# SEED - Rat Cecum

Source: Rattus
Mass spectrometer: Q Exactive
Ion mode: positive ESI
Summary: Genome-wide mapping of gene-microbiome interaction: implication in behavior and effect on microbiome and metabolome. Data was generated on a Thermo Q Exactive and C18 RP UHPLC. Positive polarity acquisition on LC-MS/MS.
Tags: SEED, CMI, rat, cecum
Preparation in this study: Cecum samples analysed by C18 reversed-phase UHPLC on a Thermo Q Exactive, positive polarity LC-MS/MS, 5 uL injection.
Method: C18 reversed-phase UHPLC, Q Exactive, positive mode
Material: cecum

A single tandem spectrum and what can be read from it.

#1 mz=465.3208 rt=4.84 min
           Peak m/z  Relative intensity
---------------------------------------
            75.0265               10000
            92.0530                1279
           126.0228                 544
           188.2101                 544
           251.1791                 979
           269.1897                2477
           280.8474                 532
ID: Composition C27H45O6+; not identified further. A better scan would help confirm this. Some main peaks are unassigned, so the spectrum may be mixed.
